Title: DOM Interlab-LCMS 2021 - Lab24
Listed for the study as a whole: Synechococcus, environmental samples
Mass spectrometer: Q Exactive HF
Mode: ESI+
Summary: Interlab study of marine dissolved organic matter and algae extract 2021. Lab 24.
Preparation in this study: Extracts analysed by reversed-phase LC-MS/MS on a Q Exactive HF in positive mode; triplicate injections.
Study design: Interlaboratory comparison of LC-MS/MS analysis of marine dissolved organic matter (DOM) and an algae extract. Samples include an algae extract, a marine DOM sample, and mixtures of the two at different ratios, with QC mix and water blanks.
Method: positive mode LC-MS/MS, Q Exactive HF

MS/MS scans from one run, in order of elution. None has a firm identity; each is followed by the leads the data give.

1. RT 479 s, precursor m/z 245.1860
# Abundant (30-100%)
86.0965 [C5H12N+]
# Less abundant (5-30%)
115.0390 [C5H7O3+], 132.1021 [C6H14NO2+], 187.1118, 199.1805 [C11H23N2O+], 245.1855 [C12H25N2O3+ (precursor)]
ID: Tentatively Leucylleucine, CC(C)CC(N)C(=O)NC(CC(C)C)C(=O)O or a related isomer (C12H24N2O3, [M+H]+). Class: Carboxylic acids and derivatives. Confidence 0.52.
Ranked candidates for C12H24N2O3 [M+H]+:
  Leucylleucine, CC(C)CC(N)C(=O)NC(CC(C)C)C(=O)O 0.09
  H-Leu-Ile-OH, CCC(C)C(NC(=O)C(N)CC(C)C)C(=O)O 0.07
  2-(2-aminohexanoylamino)-4-methylpentanoic acid, CCCCC(N)C(=O)NC(CC(C)C)C(=O)O 0.03
  something else 0.81

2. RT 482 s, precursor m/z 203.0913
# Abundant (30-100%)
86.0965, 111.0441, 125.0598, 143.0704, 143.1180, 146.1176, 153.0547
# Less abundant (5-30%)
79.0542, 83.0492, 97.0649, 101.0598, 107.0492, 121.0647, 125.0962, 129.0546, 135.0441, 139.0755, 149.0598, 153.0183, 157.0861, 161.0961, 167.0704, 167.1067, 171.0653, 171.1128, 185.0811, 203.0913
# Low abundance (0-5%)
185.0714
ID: Losses from the precursor: H2O to 185.0811, CH4O to 171.0653, 3 H2O to 149.0598, C2H4O2 to 143.0704. Low-mass fragments fit 171.0653 C8H11O4+, 157.0861 C8H13O3+, 143.0704 C7H11O3+, 139.0755 C8H11O2+, 129.0546 C6H9O3+, 125.0962 C8H13O+, 125.0598 C7H9O2+, 111.0441 C6H7O2+, 101.0598 C5H9O2+, 97.0649 C6H9O+, 83.0492 C5H7O+, 79.0542 C6H7+. No confident formula. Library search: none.

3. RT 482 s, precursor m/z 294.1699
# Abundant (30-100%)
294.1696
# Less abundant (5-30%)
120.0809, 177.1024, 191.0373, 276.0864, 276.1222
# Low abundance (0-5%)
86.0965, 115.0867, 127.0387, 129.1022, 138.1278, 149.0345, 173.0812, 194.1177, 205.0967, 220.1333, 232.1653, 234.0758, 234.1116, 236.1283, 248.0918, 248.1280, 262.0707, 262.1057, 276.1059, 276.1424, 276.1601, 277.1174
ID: Tentative composition C16H24NO4+. The call may need more than this one scan.

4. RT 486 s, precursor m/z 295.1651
# Abundant (30-100%)
120.0809 [C8H10N+], 166.0864 [C9H12NO2+], 295.1646 [C15H23N2O4+ (precursor)]
# Less abundant (5-30%)
84.0444 [C4H6NO+], 149.0600 [C9H9O2+], 150.0777, 163.0866 [C9H11N2O+], 186.0914 [C12H12NO+], 232.0970 [C13H14NO3+], 235.1081 [C12H15N2O3+], 249.1239 [C13H17N2O3+], 251.1389 [C13H19N2O3+], 263.0670, 263.1027, 277.1193, 277.1553 [C15H21N2O3+], 278.1021
# Low abundance (0-5%)
124.0760 [C7H10NO+], 130.0498 [C5H8NO3+], 181.0977 [C9H13N2O2+], 189.0911 [C12H13O2+], 219.1126 [C12H15N2O2+], 231.1019 [C14H15O3+], 234.1125 [C13H16NO3+], 245.1292 [C14H17N2O2+], 249.1104, 250.1072 [C13H16NO4+], 263.1385 [C14H19N2O3+]
ID: Tentative composition C15H23N2O4+. Class: Carboxylic acids and derivatives. Confidence 0.70.

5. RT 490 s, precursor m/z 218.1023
# Abundant (30-100%)
144.0656 [C6H10NO3+], 183.1017
# Less abundant (5-30%)
84.0444 [C4H6NO+], 98.0601 [C5H8NO+], 99.0441 [C5H7O2+], 116.0706 [C5H10NO2+], 154.0499 [C7H8NO3+], 155.1067, 158.0813 [C7H12NO3+], 165.0911, 176.0918 [C7H14NO4+], 186.0762 [C8H12NO4+], 201.1120
# Low abundance (0-5%)
123.0806 [C8H11O+], 126.0552 [C6H8NO2+]
ID: C9H16NO5+; most likely C9H15NO5 as [M+H]+. No structure assigned. Confidence 0.98.
Ranked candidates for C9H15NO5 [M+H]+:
  dimethyl (2S)-2-acetamidopentanedioate, COC(=O)CCC(NC(C)=O)C(=O)OC 0.45
  2-(butanoylamino)pentanedioic acid, CCCC(=O)NC(CCC(=O)O)C(=O)O 0.16
  something else 0.39

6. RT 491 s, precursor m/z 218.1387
# Abundant (30-100%)
144.0657 [C6H10NO3+], 183.1017 [C10H15O3+]
# Less abundant (5-30%)
84.0445 [C4H6NO+], 98.0602 [C5H8NO+], 99.0441 [C5H7O2+], 116.0707 [C5H10NO2+], 147.1210, 155.1067 [C9H15O2+], 158.0813 [C7H12NO3+], 165.0912 [C10H13O2+], 176.0919 [C7H14NO4+], 186.0762
# Low abundance (0-5%)
126.0550, 154.0501
ID: The ion is C10H20NO4+. This scan alone may not settle the call. Confidence 0.98.

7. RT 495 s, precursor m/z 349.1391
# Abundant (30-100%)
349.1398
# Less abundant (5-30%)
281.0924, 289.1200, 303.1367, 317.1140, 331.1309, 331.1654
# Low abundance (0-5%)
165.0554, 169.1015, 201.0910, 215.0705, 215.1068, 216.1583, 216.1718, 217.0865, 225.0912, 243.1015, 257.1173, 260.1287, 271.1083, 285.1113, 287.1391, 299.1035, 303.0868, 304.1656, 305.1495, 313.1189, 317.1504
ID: Losses from the precursor: CH4O to 317.1140, 2 H2O to 313.1189, CO2 to 305.1495. Low-mass fragments fit 169.1015 C13H13+. No confident formula. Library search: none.

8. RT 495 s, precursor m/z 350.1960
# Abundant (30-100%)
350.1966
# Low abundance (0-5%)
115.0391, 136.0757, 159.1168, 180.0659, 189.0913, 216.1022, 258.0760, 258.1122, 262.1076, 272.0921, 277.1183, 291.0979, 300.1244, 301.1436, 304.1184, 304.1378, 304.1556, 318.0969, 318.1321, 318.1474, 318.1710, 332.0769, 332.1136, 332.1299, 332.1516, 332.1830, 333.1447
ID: Losses from the precursor: CH4O to 318.1710. Low-mass fragments fit 159.1168 C12H15+, 136.0757 C8H10NO+, 115.0391 C5H7O3+. Possible markers: 136.0757 (tyrosine immonium). No confident formula. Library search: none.

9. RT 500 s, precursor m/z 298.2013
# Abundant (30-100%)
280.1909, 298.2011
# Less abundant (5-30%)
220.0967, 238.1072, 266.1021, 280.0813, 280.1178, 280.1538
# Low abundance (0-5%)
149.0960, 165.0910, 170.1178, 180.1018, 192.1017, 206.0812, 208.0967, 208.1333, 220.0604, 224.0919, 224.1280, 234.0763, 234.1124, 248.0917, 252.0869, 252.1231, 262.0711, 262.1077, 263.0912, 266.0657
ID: Tentative composition C16H28NO4+.

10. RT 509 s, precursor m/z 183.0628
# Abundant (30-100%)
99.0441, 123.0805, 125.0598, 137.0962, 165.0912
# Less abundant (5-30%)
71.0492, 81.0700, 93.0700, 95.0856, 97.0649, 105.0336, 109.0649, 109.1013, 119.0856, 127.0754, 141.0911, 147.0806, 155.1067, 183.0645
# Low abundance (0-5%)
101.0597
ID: Tentative composition C7H12NaO4+. Another ion of the same compound would help confirm this.

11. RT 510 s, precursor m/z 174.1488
# Abundant (30-100%)
100.0757 [C5H10NO+], 142.1228 [C8H16NO+], 174.1490 [C9H20NO2+ (precursor)]
# Less abundant (5-30%)
69.0700 [C5H9+], 86.0601 [C4H8NO+], 97.0649 [C6H9O+], 97.1013 [C7H13+], 111.0805 [C7H11O+], 114.0551, 115.0754 [C6H11O2+], 125.0962 [C8H13O+], 139.0755, 139.1118 [C9H15O+], 142.0864, 146.0601, 157.0860
# Low abundance (0-5%)
83.0856 [C6H11+]
ID: C9H20NO2+; most likely C9H19NO2 as [M+H]+. No structure assigned. Confidence 0.78.

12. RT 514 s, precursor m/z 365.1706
# Abundant (30-100%)
365.1712 [C18H25N2O6+ (precursor)]
# Less abundant (5-30%)
301.1054, 319.1295 [C16H19N2O5+], 329.0988, 333.1099, 333.1439 [C17H21N2O5+], 347.1227, 347.1634
# Low abundance (0-5%)
177.0908 [C11H13O2+], 185.0960 [C13H13O+], 211.1119 [C15H15O+], 213.0909 [C14H13O2+], 217.0863 [C13H13O3+], 227.1066 [C15H15O2+], 229.0865 [C14H13O3+], 245.1171 [C15H17O3+], 255.1014 [C16H15O3+], 273.1118 [C16H17O4+], 283.0967 [C17H15O4+], 291.1345 [C15H19N2O4+], 305.1133 [C15H17N2O5+], 315.0969, 319.0807, 319.1162, 320.1132 [C16H18NO6+], 321.1446 [C16H21N2O5+], 347.0751, 348.1079
ID: Tentative composition C18H25N2O6+. Another ion of the same compound would help confirm this. Confidence 0.68.

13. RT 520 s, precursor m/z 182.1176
# Abundant (30-100%)
164.1071 [C10H14NO+], 182.1177 [C10H16NO2+ (precursor)]
# Less abundant (5-30%)
121.1013 [C9H13+], 122.0601 [C7H8NO+], 137.0962 [C9H13O+], 138.0914 [C8H12NO+], 150.0551, 154.0864 [C8H12NO2+], 164.0343, 164.0709
# Low abundance (0-5%)
95.0855 [C7H11+], 108.0444 [C6H6NO+], 109.1013 [C8H13+], 122.0965 [C8H12N+], 124.0759 [C7H10NO+], 135.0802 [C9H11O+], 136.0758 [C8H10NO+], 136.1123 [C9H14N+], 137.0600 [C8H9O2+], 140.0344, 140.0707 [C7H10NO2+], 154.0499, 154.1229 [C9H16NO+], 164.0166, 165.0551, 165.0912 [C10H13O2+], 168.0294
ID: C10H16NO2+; most likely C10H15NO2 as [M+H]+. No structure assigned. Confidence 0.74.

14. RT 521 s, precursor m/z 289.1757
# Abundant (30-100%)
176.0919 [C7H14NO4+], 271.1079
# Less abundant (5-30%)
86.0965 [C5H12N+], 116.0706 [C5H10NO2+], 144.0656 [C6H10NO3+], 158.0814 [C7H12NO3+], 229.0976, 289.1759 [C13H25N2O5+ (precursor)]
ID: C13H25N2O5+; most likely C13H24N2O5 as [M+H]+. No structure assigned. Class: Carboxylic acids and derivatives. Confidence 0.94.

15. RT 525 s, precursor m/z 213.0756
# Abundant (30-100%)
135.0442 [C8H7O2+], 153.0547 [C8H9O3+], 195.1018
# Less abundant (5-30%)
69.0700 [C5H9+], 83.0856 [C6H11+], 93.0700 [C7H9+], 97.1012 [C7H13+], 107.0493 [C7H7O+], 107.0856 [C8H11+], 109.0648 [C7H9O+], 111.0441 [C6H7O2+], 111.0805 [C7H11O+], 121.1013, 125.0598 [C7H9O2+], 135.0805 [C9H11O+], 139.0755 [C8H11O2+], 149.0963, 153.0911, 163.0392 [C9H7O3+], 167.0704 [C9H11O3+], 167.1068, 171.0653 [C8H11O4+], 177.0912, 181.0496 [C9H9O4+], 195.0655 [C10H11O4+], 195.1381, 199.0063, 213.0755 [C10H13O5+ (precursor)]
ID: C10H13O5+; most likely C10H12O5 as [M+H]+. No structure assigned. Confidence 0.71.

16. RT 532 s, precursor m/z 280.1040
# Abundant (30-100%)
188.0568 [C8H6N5O+], 220.0828 [C9H10N5O2+], 280.1036 [C11H14N5O4+ (precursor)]
# Less abundant (5-30%)
136.0620 [C5H6N5+], 149.0236 [C8H5O3+], 150.0268, 206.0671 [C8H8N5O2+], 220.0966 [C10H12N4O2+•], 230.0811, 234.1122, 248.0775 [C10H10N5O3+], 248.0917, 248.1281, 262.0708, 262.1072, 262.1432, 266.1028
# Low abundance (0-5%)
113.0231 [C5H5O3+], 127.0390 [C6H7O3+], 174.0915, 192.1021, 202.0860, 206.0805, 213.0758, 234.1486, 248.0552, 248.1111, 262.1795
ID: C11H14N5O4+; most likely C11H13N5O4 as [M+H]+. No structure assigned. Confidence 0.79.

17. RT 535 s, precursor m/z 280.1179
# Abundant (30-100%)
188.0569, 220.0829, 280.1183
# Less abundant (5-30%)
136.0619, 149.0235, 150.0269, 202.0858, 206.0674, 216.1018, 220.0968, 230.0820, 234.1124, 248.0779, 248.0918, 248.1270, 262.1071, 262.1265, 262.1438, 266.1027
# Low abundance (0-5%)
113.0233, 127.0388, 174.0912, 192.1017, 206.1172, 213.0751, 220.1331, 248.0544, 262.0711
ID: Tentative composition C14H18NO5+. The call may need more than this one scan.

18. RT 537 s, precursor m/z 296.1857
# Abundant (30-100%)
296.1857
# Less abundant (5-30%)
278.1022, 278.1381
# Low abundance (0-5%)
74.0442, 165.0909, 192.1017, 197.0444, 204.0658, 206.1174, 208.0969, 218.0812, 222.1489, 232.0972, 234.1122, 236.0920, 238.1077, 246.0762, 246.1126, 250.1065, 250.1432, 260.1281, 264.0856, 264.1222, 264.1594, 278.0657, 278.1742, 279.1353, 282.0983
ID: The ion is C16H26NO4+. Another ion of the same compound would help confirm this.

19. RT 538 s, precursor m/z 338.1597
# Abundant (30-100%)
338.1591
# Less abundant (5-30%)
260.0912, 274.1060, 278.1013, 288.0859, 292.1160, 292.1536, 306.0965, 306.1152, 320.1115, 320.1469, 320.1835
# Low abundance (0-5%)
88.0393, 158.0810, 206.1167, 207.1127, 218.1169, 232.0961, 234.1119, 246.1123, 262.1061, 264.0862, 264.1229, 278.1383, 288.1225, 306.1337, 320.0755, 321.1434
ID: Tentative composition C17H24NO6+. The call may need more than this one scan.
